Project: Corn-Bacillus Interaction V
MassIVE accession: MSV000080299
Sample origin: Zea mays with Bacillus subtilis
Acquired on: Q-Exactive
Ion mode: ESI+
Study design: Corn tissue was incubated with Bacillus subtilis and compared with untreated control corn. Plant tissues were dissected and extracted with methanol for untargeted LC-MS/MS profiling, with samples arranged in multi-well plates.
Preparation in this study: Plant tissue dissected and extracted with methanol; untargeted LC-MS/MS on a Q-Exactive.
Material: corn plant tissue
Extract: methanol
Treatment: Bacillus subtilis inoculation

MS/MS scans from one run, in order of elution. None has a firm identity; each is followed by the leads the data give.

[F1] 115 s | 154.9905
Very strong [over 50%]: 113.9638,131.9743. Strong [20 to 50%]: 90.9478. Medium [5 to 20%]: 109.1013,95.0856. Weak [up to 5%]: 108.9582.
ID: Probably not a sample metabolite as such: iron adduct ion, FeC4H7N2O+.

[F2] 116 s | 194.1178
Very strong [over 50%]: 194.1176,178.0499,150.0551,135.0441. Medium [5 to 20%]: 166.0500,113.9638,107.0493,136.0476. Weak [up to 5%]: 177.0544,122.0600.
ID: The ion is C11H16NO2+.
Peak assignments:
  107.0493 = C7H7O+ (C4H9NO lost)
  122.0600 = C7H8NO+ (C4H8O lost)
  135.0441 = C8H7O2+ (C3H9N lost)
  150.0551 = C8H8NO2+ (C3H8 lost)
  194.1176 = C11H16NO2+ precursor

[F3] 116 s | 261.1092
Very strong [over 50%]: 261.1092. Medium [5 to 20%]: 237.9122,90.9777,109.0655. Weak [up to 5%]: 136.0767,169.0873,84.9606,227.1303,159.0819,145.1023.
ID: Small ions: 109.0655 C7H9O+.

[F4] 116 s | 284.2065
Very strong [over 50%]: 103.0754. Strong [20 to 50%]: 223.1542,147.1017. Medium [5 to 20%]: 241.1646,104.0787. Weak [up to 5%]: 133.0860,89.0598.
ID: [M+NH4]+ of C12H26O6; best candidate, uncertain: 2,5,8,11,14,17-Hexaoxaoctadecane, COCCOCCOCCOCCOCCOC.
Candidates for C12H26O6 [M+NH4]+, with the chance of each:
  2,5,8,11,14,17-Hexaoxaoctadecane, COCCOCCOCCOCCOCCOC (54%)
  other (46%)
Peak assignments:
  89.0598 = C4H9O2+
  103.0754 = C5H11O2+
  133.0860 = C6H13O3+
  147.1017 = C7H15O3+
  223.1542 = C10H23O5+ (C2H7NO lost)

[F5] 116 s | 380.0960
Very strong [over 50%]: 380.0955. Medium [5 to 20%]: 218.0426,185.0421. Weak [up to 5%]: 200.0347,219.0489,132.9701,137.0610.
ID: Likely HMBOA + O-Hex, COc1ccc2c(c1)OC(OC1OC(CO)C(O)C(O)C1O)C(=O)N2 or a close isomer (C15H19NO9, [M+Na]+).
Candidates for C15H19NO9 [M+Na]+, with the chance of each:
  HMBOA + O-Hex, COc1ccc2c(c1)OC(OC1OC(CO)C(O)C(O)C1O)C(=O)N2 (70%)
  cyclo-dopa 5-O-glucoside, O=C(O)C1Cc2cc(OC3OC(CO)C(O)C(O)C3O)c(O)cc2N1 (8%)
  O=C1Nc2ccc(CO)cc2OC1OC1OC(CO)C(O)C(O)C1O (3%)
  other (19%)
Peak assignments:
  185.0421 = C6H10NaO5+
  200.0347 = C11H6NO3+
  218.0426 = C9H9NNaO4+
  380.0955 = C15H19NNaO9+ precursor

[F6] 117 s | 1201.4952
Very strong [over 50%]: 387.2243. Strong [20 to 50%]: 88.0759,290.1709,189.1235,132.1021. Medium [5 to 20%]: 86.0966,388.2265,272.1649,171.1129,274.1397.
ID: Small ions: 88.0759 C4H10NO+, 86.0966 C5H12N+.

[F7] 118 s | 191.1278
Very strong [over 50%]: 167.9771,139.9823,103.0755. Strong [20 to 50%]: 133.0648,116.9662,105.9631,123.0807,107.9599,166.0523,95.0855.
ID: Ion formula probably C9H19O4+. This spectrum alone may not be enough to confirm it. Some main peaks are unassigned, so the spectrum may be mixed.

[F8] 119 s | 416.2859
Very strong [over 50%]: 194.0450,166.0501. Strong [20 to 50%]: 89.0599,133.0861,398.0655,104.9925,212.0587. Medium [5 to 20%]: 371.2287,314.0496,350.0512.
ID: Ion formula probably C18H42NO9+. This scan alone may not settle the call.

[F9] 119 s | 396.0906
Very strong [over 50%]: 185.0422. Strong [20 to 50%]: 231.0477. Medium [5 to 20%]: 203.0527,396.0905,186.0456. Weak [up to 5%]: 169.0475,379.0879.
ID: Likely DIMBOA + O-Hex, COc1ccc2c(c1)OC(OC1OC(CO)C(O)C(O)C1O)C(=O)N2O or a close isomer (C15H19NO10, [M+Na]+).
Candidates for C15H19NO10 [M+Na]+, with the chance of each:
  DIMBOA + O-Hex, COc1ccc2c(c1)OC(OC1OC(CO)C(O)C(O)C1O)C(=O)N2O (85%)
  other (15%)
Peak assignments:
  169.0475 = C6H10NaO4+
  185.0422 = C6H10NaO5+
  203.0527 = C6H12NaO6+
  231.0477 = C7H12NaO7+
  396.0905 = C15H19NNaO10+ precursor

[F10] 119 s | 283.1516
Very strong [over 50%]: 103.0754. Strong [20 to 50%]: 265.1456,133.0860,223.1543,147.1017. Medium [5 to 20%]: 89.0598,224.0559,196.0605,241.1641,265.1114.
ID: Small ions: 89.0598 C4H9O2+.

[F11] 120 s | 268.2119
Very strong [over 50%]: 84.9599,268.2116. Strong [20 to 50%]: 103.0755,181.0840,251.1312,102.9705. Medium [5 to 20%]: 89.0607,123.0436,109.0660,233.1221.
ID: Ion formula probably C12H30NO5+. This scan alone may not settle the call.

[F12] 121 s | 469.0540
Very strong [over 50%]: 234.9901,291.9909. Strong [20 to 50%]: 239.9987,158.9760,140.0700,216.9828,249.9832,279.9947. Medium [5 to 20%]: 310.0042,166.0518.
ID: Probably not a sample metabolite as such: iron adduct ion, FeC12H21N4O12+.

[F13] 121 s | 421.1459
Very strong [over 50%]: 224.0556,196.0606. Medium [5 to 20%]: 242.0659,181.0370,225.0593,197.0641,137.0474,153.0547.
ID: Likely COc1ccc2c(c1OC)OC(OC1OC(CO)C(O)C(O)C1O)C(=O)N2O or a close isomer (C16H21NO11, [M+NH4]+). Likely class: Organooxygen compounds.
Candidates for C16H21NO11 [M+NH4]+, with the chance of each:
  COc1ccc2c(c1OC)OC(OC1OC(CO)C(O)C(O)C1O)C(=O)N2O (72%)
  other (28%)
Peak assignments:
  153.0547 = C8H9O3+
  181.0370 = C8H7NO4+•
  196.0606 = C9H10NO4+
  224.0556 = C10H10NO5+
  242.0659 = C10H12NO6+

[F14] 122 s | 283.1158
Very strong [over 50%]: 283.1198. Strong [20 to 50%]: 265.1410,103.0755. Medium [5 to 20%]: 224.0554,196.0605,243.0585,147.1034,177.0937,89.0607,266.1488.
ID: Small ions: 103.0755 C5H11O2+.

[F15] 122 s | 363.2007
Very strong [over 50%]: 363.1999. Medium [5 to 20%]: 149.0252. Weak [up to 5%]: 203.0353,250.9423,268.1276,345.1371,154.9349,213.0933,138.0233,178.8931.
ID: The ion is C15H32NaO8+. Another ion of the same compound would help confirm this.
